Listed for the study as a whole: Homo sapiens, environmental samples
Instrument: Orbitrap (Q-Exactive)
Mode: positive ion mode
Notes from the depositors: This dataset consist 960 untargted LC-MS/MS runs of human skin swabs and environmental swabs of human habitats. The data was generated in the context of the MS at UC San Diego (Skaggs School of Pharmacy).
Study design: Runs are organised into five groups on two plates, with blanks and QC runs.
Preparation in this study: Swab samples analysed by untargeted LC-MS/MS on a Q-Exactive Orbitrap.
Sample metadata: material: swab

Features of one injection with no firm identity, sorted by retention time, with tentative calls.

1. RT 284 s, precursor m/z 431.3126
254.2475 999 C16H32NO+
255.2507 219
268.2631 30
298.2736 161 C18H36NO2+
299.2768 39
Assignment: Ion formula probably C22H43N2O6+. A better scan would help confirm this.
Structure candidates for C22H42N2O6 [M+H]+, most likely first: CCCCCCCCCCCCCC(=O)N(CCO)CCN(CC(=O)O)CC(=O)O (0.29); none of these (0.71)

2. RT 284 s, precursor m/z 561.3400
81.0705 144 C6H9+
83.0497 115 C5H7O+
83.0861 139 C6H11+
89.0602 182
93.0705 99 C7H9+
95.0858 178 C7H11+
97.1015 174 C7H13+
99.0444 95 C5H7O2+
107.0859 144 C8H11+
109.0651 86 C7H9O+
109.1015 130 C8H13+
111.0807 114 C7H11O+
119.0859 81 C9H11+
123.0806 86 C8H11O+
125.0961 301 C8H13O+
133.0858 124
143.1073 94 C8H15O2+
175.0986 94
189.1119 190 C9H17O4+
213.1114 165 C11H17O4+
227.1273 418 C12H19O4+
345.2043 265 C19H30NaO4+
403.2475 108
419.2393 108 C22H36NaO6+
429.2600 109 C24H38NaO5+
445.2556 230 C24H38NaO6+
529.3107 83
561.3397 999 C30H50NaO8+ precursor
Assignment: C30H50NaO8+; most likely C30H50O8 as [M+Na]+. No structure assigned.

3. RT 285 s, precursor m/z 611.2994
81.0705 25 C6H9+
83.0861 35 C6H11+
87.0446 17 C4H7O2+
89.0602 50 C4H9O2+
93.0705 19 C7H9+
95.0858 21 C7H11+
97.1016 51 C7H13+
99.0446 23 C5H7O2+
107.0859 36 C8H11+
109.0651 17 C7H9O+
109.1016 23 C8H13+
111.0808 32 C7H11O+
121.1016 17 C9H13+
123.0820 20
125.0962 84 C8H13O+
133.0859 21 C6H13O3+
143.1069 18 C8H15O2+
175.0987 24
189.1121 47 C9H17O4+
197.0783 85 C8H14NaO4+
211.0939 199 C9H16NaO4+
213.1119 47 C11H17O4+
227.1274 104 C12H19O4+
423.1974 185 C20H32NaO8+
424.2007 55
437.2137 105 C21H34NaO8+
438.2164 28
611.3021 999 C29H48NaO12+ precursor
Assignment: Ion formula probably C29H48NaO12+.

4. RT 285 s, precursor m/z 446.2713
79.0548 441 C6H7+
81.0704 915 C6H9+
83.0497 378 C5H7O+
83.0860 350 C6H11+
85.0653 413 C5H9O+
91.0546 336 C7H7+
93.0703 773 C7H9+
95.0495 488 C6H7O+
95.0859 889 C7H11+
97.0651 454 C6H9O+
99.0445 521 C5H7O2+
105.0702 651 C8H9+
107.0858 999 C8H11+
109.0651 529 C7H9O+
109.1013 813 C8H13+
119.0858 700 C9H11+
121.1011 525 C9H13+
123.0806 344 C8H11O+
125.0962 751 C8H13O+
131.0858 373 C10H11+
133.1010 754 C10H13+
135.0804 429 C9H11O+
135.1168 400 C10H15+
145.1012 630 C11H13+
147.1167 396 C11H15+
149.0961 522 C10H13O+
159.1166 474 C12H15+
446.2702 463 C22H40NO8+ precursor
Assignment: C22H40NO8+; most likely C22H36O8 as [M+NH4]+. No structure assigned.

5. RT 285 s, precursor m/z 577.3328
81.0704 291 C6H9+
83.0495 197 C5H7O+
83.0861 199 C6H11+
89.0601 499 C4H9O2+
93.0703 240 C7H9+
95.0498 200 C6H7O+
95.0859 338 C7H11+
97.1015 201 C7H13+
99.0443 193 C5H7O2+
105.0712 176
107.0858 253 C8H11+
109.0652 177 C7H9O+
109.1015 292 C8H13+
123.0806 204 C8H11O+
125.0963 444 C8H13O+
133.0860 198 C6H13O3+
189.1142 212
213.1118 177 C11H17O4+
227.1306 298
228.9686 188
229.1465 206
247.1268 196
361.1980 412 C19H30NaO5+
363.2148 199 C19H32NaO5+
461.2536 172 C24H38NaO7+
537.2782 355
543.3267 201
577.3331 999 C30H50NaO9+ precursor
Assignment: Ion formula probably C30H50NaO9+. This ion alone may not settle the call.

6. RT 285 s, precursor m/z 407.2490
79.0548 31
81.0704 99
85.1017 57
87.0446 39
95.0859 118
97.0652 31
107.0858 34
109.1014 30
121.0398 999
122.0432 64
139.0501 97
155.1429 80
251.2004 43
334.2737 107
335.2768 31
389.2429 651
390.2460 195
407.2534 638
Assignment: Low-mass fragments fit 139.0501 C6H7N2O2+, 95.0859 C7H11+, 85.1017 C6H13+, 81.0704 C6H9+.

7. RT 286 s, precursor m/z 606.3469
83.0860 241 C6H11+
97.1015 299 C7H13+
107.0858 100 C8H11+
111.0806 147 C7H11O+
125.0961 490 C8H13O+
139.0752 109 C8H11O2+
153.0908 148 C9H13O2+
157.0858 121 C8H13O3+
171.1014 135 C9H15O3+
175.0964 246 C8H15O4+
189.1119 522 C9H17O4+
190.1154 58
213.1119 448 C11H17O4+
227.1275 999 C12H19O4+
228.1309 146
245.1378 141 C12H21O5+
365.1952 78
383.2058 388 C20H31O7+
384.2089 100
397.2215 202 C21H33O7+
401.2164 485 C20H33O8+
402.2198 125
415.2321 229 C21H35O8+
535.2893 91 C29H43O9+
553.2997 215 C29H45O10+
554.3030 95
571.3103 204 C29H47O11+
572.3137 77
Assignment: Ion formula probably C29H52NO12+.

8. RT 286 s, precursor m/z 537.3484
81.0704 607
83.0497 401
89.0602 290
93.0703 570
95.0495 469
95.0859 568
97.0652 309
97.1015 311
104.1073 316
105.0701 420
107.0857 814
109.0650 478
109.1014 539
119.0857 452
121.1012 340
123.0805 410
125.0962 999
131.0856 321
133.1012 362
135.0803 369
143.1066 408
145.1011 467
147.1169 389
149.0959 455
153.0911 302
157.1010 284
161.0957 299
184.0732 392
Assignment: Low-mass fragments fit 157.1010 C12H13+, 147.1169 C11H15+, 145.1011 C11H13+, 133.1012 C10H13+, 131.0856 C10H11+, 121.1012 C9H13+, 119.0857 C9H11+, 109.1014 C8H13+, 109.0650 C7H9O+, 107.0857 C8H11+, 105.0701 C8H9+, 104.1073 C5H14NO+, 97.1015 C7H13+, 97.0652 C6H9O+, 95.0859 C7H11+, 95.0495 C6H7O+, 93.0703 C7H9+, 89.0602 C4H9O2+, 83.0497 C5H7O+, 81.0704 C6H9+.

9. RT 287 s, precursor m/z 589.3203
83.0861 287 C6H11+
93.0703 74 C7H9+
97.1016 379 C7H13+
107.0858 140 C8H11+
109.1015 76 C8H13+
111.0807 149 C7H11O+
125.0962 588 C8H13O+
135.0803 75 C9H11O+
139.0753 121 C8H11O2+
153.0909 185 C9H13O2+
157.0860 101 C8H13O3+
171.1015 144 C9H15O3+
175.0965 219 C8H15O4+
189.1120 583 C9H17O4+
213.1120 390 C11H17O4+
227.1275 999 C12H19O4+
228.1310 137
245.1378 258 C12H21O5+
365.1950 74 C20H29O6+
383.2060 289 C20H31O7+
397.2219 171 C21H33O7+
399.2378 85 C21H35O7+
401.2167 327 C20H33O8+
402.2199 94
415.2324 167 C21H35O8+
535.2891 82 C29H43O9+
553.2996 127 C29H45O10+
571.3107 123 C29H47O11+
Assignment: Ion formula probably C29H49O12+.

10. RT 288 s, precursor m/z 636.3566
81.0704 48 C6H9+
83.0497 44 C5H7O+
89.0602 104 C4H9O2+
95.0858 44 C7H11+
97.1016 78 C7H13+
101.0602 109 C5H9O2+
107.0859 57 C8H11+
111.0443 286 C6H7O2+
123.0806 43 C8H11O+
125.0962 127 C8H13O+
129.0547 415 C6H9O3+
133.0860 64 C6H13O3+
147.0651 212 C6H11O4+
183.1015 447 C10H15O3+
184.1074 56
189.1120 75 C9H17O4+
201.1120 999 C10H17O4+
202.1154 142
227.1274 112 C12H19O4+
230.2476 235 C14H32NO+
255.1586 206 C14H23O4+
273.1693 333 C14H25O5+
274.1728 46
401.2170 226 C20H33O8+
402.2211 60
415.2318 46 C21H35O8+
473.2742 46 C24H41O9+
601.3236 41 C30H49O12+
Assignment: Ion formula probably C30H54NO13+.

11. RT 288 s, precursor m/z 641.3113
81.0705 54 C6H9+
87.0446 50 C4H7O2+
89.0602 100 C4H9O2+
93.0704 45 C7H9+
95.0497 42 C6H7O+
95.0860 56 C7H11+
97.1017 54 C7H13+
107.0859 62 C8H11+
109.1014 50 C8H13+
111.0443 51 C6H7O2+
123.0808 38 C8H11O+
125.0963 82 C8H13O+
129.0547 63 C6H9O3+
133.0857 72 C6H13O3+
135.0819 36
163.1116 44 C11H15O+
183.1017 58 C10H15O3+
189.1148 40
223.0937 52 C10H16NaO4+
227.1272 95 C12H19O4+
230.2478 157
295.1567 50
369.1520 136 C16H26NaO8+
423.1980 77 C20H32NaO8+
441.2093 130 C20H34NaO9+
495.2578 59 C24H40NaO9+
569.2556 37 C26H42NaO12+
641.3128 999 C30H50NaO13+ precursor
Assignment: C30H50NaO13+; most likely C30H50O13 as [M+Na]+. No structure assigned. A better scan would help confirm this.

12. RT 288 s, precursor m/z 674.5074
81.0705 65 C6H9+
87.0446 101 C4H7O2+
89.0602 257 C4H9O2+
93.0703 51 C7H9+
95.0860 76 C7H11+
97.0651 53 C6H9O+
97.1025 72
99.0808 77 C6H11O+
101.0965 49 C6H13O+
107.0860 82 C8H11+
109.1014 71 C8H13+
115.0756 174 C6H11O2+
117.0912 999 C6H13O2+
118.0944 69
119.0857 53 C9H11+
121.1014 60 C9H13+
123.0806 49 C8H11O+
125.0962 128 C8H13O+
133.0859 152 C6H13O3+
163.1114 50 C11H15O+
175.1329 401 C9H19O3+
177.1123 48 C8H17O4+
189.1120 101 C9H17O4+
227.1272 202 C12H19O4+
230.2476 128 C14H32NO+
233.1744 141 C12H25O4+
259.1690 52 C17H23O2+
447.3544 98
Assignment: Tentatively PPG (11), CC(O)COC(C)COC(C)COC(C)COC(C)COC(C)COC(C)COC(C)COC(C)COC(C)COC(C)CO (C33H68O12, [M+NH4]+). Class: Organooxygen compounds.
Structure candidates for C33H68O12 [M+NH4]+, most likely first: PPG (11), CC(O)COC(C)COC(C)COC(C)COC(C)COC(C)COC(C)COC(C)COC(C)COC(C)COC(C)CO (0.50); none of these (0.50)

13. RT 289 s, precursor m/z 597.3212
79.0547 20 C6H7+
81.0704 26 C6H9+
83.0860 26 C6H11+
89.0601 35 C4H9O2+
93.0704 19 C7H9+
95.0504 16
95.0859 19 C7H11+
97.1016 67 C7H13+
99.0445 17 C5H7O2+
107.0858 43 C8H11+
109.1014 21 C8H13+
121.1013 16 C9H13+
123.0804 16 C8H11O+
125.0962 103 C8H13O+
133.0858 22 C6H13O3+
183.0994 61 C8H16NaO3+
189.1120 50 C9H17O4+
211.0938 131 C9H16NaO4+
212.0974 16
227.1274 95 C12H19O4+
230.2476 30
249.1088 24 C12H18NaO4+
387.2393 16 C20H35O7+
409.2190 204 C20H34NaO7+
410.2220 54
437.2139 85 C21H34NaO8+
438.2164 24
597.3238 999 C29H50NaO11+ precursor
Assignment: Ion formula probably C29H50NaO11+.

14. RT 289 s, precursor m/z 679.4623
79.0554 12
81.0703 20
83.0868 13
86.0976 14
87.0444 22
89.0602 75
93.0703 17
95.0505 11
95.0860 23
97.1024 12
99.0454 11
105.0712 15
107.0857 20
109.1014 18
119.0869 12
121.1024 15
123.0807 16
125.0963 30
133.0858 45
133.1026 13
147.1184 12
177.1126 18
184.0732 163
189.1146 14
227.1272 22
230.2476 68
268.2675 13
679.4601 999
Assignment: Low-mass fragments fit 123.0807 C8H11O+, 109.1014 C8H13+, 107.0857 C8H11+, 95.0860 C7H11+, 93.0703 C7H9+, 89.0602 C4H9O2+, 87.0444 C4H7O2+, 81.0703 C6H9+.

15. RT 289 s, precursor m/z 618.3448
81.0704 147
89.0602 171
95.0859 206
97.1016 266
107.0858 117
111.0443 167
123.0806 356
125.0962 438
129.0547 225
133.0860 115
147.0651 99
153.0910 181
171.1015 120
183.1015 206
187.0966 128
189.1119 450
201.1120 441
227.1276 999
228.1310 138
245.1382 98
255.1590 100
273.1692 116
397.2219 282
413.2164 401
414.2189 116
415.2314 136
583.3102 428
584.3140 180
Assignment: Losses from the precursor: H2O + NH3 to 583.3102. Low-mass fragments fit 111.0443 C6H7O2+, 107.0858 C8H11+, 97.1016 C7H13+, 95.0859 C7H11+, 89.0602 C4H9O2+, 81.0704 C6H9+. Formula candidates: C30H52NO12+ (score 0.09, explains 92%).
